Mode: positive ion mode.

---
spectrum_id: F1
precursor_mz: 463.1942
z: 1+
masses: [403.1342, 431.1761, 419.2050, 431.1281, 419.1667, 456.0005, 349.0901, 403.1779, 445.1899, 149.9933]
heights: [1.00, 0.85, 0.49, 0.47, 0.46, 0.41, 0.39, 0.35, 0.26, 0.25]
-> Tentative composition C24H31O9+. This scan alone may not settle the call. Retention 422 s.

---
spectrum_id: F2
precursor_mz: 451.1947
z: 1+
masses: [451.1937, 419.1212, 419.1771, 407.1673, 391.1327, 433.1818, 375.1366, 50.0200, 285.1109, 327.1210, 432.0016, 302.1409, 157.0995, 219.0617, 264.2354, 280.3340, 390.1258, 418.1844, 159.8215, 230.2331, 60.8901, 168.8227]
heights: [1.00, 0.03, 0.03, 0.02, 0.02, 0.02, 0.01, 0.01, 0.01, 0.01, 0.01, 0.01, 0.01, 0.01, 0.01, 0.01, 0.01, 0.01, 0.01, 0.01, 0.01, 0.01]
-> Tentative composition C23H31O9+. This scan alone may not settle the call. Retention 423 s.

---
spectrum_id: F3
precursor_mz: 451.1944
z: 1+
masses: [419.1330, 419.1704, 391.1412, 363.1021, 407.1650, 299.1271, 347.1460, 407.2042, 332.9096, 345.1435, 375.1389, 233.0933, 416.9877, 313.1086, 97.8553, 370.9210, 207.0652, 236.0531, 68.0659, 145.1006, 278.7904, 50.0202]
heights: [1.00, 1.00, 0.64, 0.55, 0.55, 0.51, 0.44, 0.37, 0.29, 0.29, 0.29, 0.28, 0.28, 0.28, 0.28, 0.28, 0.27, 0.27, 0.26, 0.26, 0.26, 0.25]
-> Tentative composition C23H31O9+. This scan alone may not settle the call. Retention 423 s.

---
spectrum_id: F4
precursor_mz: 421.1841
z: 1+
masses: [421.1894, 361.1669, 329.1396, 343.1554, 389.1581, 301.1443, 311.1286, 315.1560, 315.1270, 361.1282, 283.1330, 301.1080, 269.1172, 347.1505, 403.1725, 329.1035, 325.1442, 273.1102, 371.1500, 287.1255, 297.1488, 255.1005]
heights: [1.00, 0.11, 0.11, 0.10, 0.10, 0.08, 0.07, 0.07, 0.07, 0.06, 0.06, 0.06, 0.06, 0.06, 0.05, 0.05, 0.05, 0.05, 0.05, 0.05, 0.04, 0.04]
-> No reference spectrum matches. No confident formula. Neutral losses: H2O to 403.1725, CH4O to 389.1581. Retention 431 s.

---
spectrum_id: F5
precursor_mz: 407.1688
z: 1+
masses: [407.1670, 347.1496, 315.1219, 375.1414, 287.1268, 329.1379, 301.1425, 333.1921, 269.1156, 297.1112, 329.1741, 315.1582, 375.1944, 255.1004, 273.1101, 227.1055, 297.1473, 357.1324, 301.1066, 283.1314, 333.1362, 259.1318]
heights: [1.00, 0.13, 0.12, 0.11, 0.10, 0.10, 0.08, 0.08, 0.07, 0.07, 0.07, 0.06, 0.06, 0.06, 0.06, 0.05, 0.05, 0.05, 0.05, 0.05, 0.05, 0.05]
ion: ["precursor", null, "C18H19O5+", "C20H23O7+", "C17H19O4+", "C19H21O5+", "C18H21O4+", null, "C17H17O3+", "C18H17O4+", "C20H25O4+", "C19H23O4+", null, "C16H15O3+", "C16H17O4+", "C15H15O2+", "C19H21O3+", "C20H21O6+", "C17H17O5+", "C18H19O3+", null, "C16H19O3+"]
-> Likely formula C21H26O8 ([M+H]+, ion C21H27O8+). Retention 431 s.

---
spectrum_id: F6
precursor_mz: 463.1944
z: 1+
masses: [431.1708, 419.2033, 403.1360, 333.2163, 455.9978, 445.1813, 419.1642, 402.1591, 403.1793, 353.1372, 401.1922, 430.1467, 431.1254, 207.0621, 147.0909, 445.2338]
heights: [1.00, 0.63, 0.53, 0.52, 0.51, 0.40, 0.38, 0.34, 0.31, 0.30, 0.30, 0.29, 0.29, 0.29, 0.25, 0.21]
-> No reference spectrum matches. No confident formula. Neutral losses: CO2 to 419.2033. By mass alone: 147.0909 C9H11N2+. Retention 432 s.

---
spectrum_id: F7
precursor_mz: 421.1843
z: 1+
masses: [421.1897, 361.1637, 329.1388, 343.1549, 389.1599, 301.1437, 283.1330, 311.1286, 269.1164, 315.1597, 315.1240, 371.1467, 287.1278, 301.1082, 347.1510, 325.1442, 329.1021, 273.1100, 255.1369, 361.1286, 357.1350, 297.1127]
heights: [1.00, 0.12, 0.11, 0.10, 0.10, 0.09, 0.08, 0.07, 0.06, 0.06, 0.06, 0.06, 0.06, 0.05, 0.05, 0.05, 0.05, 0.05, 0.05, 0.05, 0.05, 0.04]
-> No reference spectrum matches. No confident formula. Neutral losses: C2H4O2 to 361.1637. Retention 433 s.

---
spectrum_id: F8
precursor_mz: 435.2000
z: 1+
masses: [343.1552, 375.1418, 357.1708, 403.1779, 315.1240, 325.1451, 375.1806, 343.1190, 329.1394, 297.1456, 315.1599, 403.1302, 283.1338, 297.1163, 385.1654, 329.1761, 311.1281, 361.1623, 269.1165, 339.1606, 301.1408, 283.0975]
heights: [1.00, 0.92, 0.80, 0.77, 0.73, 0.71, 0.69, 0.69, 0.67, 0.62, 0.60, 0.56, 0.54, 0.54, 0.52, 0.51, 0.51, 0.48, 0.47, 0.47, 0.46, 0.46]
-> Composition C23H31O8+; not identified further. This scan alone may not settle the call. Retention 440 s.

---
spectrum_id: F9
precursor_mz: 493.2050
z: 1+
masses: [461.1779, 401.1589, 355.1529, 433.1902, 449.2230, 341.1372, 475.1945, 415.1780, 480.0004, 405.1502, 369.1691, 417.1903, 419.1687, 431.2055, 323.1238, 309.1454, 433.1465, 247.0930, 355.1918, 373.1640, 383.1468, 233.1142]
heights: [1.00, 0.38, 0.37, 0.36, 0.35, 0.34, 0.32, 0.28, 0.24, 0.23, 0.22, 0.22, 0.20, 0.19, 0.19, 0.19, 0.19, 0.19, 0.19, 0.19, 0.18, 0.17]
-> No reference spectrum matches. Candidate ion formulas, none certain: C19H34N4O9P+ 0.22. Neutral losses: H2O to 475.1945, CH4O to 461.1779. Retention 451 s.

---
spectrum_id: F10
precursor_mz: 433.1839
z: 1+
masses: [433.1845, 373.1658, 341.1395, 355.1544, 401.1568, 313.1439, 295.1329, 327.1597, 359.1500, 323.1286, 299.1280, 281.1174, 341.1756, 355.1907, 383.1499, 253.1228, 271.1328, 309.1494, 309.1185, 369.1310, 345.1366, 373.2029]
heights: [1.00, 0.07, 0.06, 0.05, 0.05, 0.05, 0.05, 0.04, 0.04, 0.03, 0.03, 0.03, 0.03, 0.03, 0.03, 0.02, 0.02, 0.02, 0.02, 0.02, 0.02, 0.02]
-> Tentative composition C23H29O8+. This ion alone may not settle the call. Retention 452 s.

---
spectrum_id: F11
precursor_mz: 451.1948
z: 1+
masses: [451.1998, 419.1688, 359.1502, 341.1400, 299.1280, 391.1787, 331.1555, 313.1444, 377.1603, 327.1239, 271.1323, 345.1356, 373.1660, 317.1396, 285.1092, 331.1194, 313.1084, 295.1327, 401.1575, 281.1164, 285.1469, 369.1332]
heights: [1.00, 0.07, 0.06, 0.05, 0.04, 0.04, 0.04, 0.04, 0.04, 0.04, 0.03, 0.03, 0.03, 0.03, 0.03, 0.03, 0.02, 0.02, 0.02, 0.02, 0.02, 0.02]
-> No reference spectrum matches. No confident formula. Neutral losses: CH4O to 419.1688, C6H12O6 to 271.1323. Retention 455 s.

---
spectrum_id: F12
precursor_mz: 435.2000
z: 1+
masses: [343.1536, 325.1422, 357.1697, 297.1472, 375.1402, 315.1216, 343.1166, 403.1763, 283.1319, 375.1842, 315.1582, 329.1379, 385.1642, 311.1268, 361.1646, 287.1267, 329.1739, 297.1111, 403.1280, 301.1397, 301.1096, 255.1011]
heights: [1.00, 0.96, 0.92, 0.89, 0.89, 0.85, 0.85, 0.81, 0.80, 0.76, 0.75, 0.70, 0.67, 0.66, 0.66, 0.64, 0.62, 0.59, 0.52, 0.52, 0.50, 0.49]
ion: ["C20H23O5+", "C20H21O4+", "C21H25O5+", "C19H21O3+", null, "C18H19O5+", null, null, "C18H19O3+", null, "C19H23O4+", "C19H21O5+", "C22H25O6+", null, "C20H25O6+", "C17H19O4+", "C20H25O4+", null, null, null, null, "C16H15O3+"]
-> Likely formula C23H30O8 ([M+H]+, ion C23H31O8+). Retention 456 s.

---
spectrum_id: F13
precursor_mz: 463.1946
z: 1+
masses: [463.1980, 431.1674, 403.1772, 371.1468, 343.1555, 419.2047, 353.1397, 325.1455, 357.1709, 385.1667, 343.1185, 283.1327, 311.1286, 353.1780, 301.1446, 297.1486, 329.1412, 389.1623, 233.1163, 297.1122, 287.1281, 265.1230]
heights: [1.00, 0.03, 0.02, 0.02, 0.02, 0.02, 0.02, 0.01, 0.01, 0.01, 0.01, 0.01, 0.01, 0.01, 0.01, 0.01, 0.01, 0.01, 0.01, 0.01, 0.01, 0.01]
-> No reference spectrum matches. No confident formula. Neutral losses: CH4O to 431.1674, CO2 to 419.2047. Retention 460 s.

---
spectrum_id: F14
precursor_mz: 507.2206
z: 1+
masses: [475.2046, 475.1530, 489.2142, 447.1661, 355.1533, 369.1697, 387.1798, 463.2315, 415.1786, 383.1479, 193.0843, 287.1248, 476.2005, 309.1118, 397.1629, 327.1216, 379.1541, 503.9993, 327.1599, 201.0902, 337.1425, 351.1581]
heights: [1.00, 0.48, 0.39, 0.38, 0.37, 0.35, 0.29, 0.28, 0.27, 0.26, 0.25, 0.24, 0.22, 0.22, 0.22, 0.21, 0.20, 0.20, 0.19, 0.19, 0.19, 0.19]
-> Tentative composition C26H35O10+. Retention 464 s.

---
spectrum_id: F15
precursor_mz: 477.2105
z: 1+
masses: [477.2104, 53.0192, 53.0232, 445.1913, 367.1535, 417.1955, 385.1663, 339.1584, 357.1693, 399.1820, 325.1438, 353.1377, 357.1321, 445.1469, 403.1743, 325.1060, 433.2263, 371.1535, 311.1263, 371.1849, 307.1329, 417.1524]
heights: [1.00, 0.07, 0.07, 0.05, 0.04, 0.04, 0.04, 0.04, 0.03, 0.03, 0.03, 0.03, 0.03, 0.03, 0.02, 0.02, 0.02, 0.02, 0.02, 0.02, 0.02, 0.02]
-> Composition C25H33O9+; not identified further. This scan alone may not settle the call. Retention 464 s.

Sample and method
Source given for the study: environmental samples
Acquired on: Q Exactive
Material: deep seawater dissolved organic matter
Setting: Station M, Pacific, deep water (>500 m)
Study: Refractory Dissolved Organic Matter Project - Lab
